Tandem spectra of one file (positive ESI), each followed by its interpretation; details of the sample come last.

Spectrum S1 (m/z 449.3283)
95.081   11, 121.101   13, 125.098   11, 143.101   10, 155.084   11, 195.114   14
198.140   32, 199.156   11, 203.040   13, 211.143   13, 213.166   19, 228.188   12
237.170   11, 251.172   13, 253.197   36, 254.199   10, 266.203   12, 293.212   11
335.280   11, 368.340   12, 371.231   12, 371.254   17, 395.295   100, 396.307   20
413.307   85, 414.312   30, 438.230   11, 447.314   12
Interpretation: Ion formula C27H45O5+; adduct and structure open. This scan alone may not settle the call. (p = 0.97). Eluted at 4.0 min.
Peak assignments: 121.101: C9H13+; 198.140: C15H18+•; 228.188: C17H24+•; 237.170: C11H25O5+; 293.212: C18H29O3+ loss of C9H16O2; 335.280: C18H39O5+ loss of C9H6; 395.295: C27H39O2+ loss of 3 H2O; 413.307: C27H41O3+ loss of 2 H2O

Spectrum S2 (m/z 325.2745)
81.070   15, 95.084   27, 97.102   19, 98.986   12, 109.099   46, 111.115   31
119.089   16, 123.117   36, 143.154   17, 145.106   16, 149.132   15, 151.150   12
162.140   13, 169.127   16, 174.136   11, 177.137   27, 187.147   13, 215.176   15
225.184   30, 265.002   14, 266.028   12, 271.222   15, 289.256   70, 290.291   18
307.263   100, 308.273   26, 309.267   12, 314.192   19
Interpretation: Ion formula C20H37O3+; adduct and structure open. Eluted at 5.0 min.

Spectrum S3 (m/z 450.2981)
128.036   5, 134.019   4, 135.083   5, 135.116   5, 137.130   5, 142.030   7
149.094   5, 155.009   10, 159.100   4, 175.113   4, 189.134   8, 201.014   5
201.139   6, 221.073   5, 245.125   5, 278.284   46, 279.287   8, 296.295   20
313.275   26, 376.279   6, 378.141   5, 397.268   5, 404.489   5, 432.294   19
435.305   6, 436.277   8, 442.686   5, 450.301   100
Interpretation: Fragments with one fitting formula: 135.116 C10H15+. No confident formula. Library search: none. Eluted at 4.7 min.

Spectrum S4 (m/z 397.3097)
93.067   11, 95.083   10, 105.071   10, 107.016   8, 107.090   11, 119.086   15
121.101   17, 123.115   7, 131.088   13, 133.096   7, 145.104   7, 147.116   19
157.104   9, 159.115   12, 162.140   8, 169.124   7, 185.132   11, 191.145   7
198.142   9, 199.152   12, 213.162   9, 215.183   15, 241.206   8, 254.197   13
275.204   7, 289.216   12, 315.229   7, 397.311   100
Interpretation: Ion formula probably C27H41O2+. Eluted at 4.3 min.

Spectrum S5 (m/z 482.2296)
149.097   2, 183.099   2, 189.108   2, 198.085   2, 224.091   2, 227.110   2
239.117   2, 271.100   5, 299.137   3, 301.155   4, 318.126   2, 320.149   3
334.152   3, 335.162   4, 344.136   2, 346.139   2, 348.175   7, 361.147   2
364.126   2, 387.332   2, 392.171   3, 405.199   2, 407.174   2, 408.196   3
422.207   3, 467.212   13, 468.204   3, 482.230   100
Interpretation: Neutral losses: C2H4O2 to 422.207. No confident formula. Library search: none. Eluted at 4.0 min.

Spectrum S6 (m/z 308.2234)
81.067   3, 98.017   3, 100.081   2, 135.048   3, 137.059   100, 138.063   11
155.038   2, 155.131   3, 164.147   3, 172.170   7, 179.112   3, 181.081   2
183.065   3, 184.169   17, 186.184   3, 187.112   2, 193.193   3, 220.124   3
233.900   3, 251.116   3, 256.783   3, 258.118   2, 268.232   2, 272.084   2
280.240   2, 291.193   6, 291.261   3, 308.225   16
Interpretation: [M+H]+ of C18H29NO3; best candidate, uncertain: Dihydrocapsaicin, COc1cc(CNC(=O)CCCCCCC(C)C)ccc1O. (p = 0.56). Eluted at 4.1 min.
Peak assignments: 137.059: C8H9O2+ loss of C10H21NO; 172.170: C10H22NO+ loss of C8H8O2; 184.169: C11H22NO+ loss of C7H8O2; 291.193: C18H27O3+ loss of NH3; 308.225: C18H30NO3+ precursor
Structure candidates for C18H29NO3 [M+H]+, most likely first: 0.56 Dihydrocapsaicin, COc1cc(CNC(=O)CCCCCCC(C)C)ccc1O; 0.16 n-vanillyldecanamide, CCCCCCCCCC(=O)NCc1ccc(O)c(OC)c1; 0.04 N-[(4-hydroxy-3-methoxyphenyl)methyl]-7-methylnonanamide, CCC(C)CCCCCC(=O)NCc1ccc(O)c(OC)c1; 0.24 none of these

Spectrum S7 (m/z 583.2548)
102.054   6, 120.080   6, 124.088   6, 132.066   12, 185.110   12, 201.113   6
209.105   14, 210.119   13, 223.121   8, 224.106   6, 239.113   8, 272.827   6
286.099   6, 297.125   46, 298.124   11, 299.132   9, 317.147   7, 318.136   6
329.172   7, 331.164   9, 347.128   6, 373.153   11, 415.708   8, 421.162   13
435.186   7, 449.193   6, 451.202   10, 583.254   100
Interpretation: Likely formula C33H34N4O6 ([M+H]+, ion C33H35N4O6+). (p = 0.81). Eluted at 3.6 min.
Peak assignments: 102.054: C4H8NO2+; 120.080: C8H10N+; 132.066: C5H10NO3+; 201.113: C11H13N4+; 209.105: C11H15NO3+•; 223.121: C12H17NO3+•; 224.106: C15H14NO+; 239.113: C10H15N4O3+; 286.099: C20H14O2+•; 298.124: C21H16NO+; 317.147: C12H21N4O6+; 318.136: C20H18N2O2+•; 329.172: C15H25N2O6+; 331.164: C18H23N2O4+; 373.153: C23H21N2O3+; 421.162: C25H25O6+ loss of C8H10N4; 435.186: C32H23N2+ loss of CH12N2O6; 449.193: C27H29O6+ loss of C6H6N4; 451.202: C29H27N2O3+ loss of C4H8N2O3; 583.254: C33H35N4O6+ precursor
Structure candidates for C33H34N4O6 [M+H]+, most likely first: 0.08 C=Cc1c(C=C2NC(=O)C(CCC(=O)O)=C2C)[nH]c(C=c2[nH]c(=CC3=NC(=O)C(CCC(=O)O)=C3C)c(C)c2C=C)c1C; 0.04 C=C=c1c(C)c(O)[nH]c1=C=c1[nH]c(=Cc2[nH]c(C=c3[nH]c(O)c(C)c3=C=C)c(C)c2CCC(=O)O)c(CCC(=O)O)c1C; 0.04 C=Cc1c(O)[nH]c(=C=c2[nH]c(=Cc3[nH]c(C=c4[nH]c(O)c(C=C)c4=C)c(C)c3CCC(=O)O)c(CCC(=O)O)c2C)c1=C; 0.84 none of these

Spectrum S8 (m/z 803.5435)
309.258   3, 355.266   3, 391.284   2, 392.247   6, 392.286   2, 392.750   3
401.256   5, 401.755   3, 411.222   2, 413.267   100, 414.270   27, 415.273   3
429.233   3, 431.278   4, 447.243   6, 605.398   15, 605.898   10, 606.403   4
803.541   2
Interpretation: Ion formula C48H76NaO8+; adduct and structure open. This scan alone may not settle the call. (p = 0.94). Eluted at 3.9 min.
Peak assignments: 605.398: C33H58NaO8+ loss of C15H18; 803.541: C48H76NaO8+ precursor
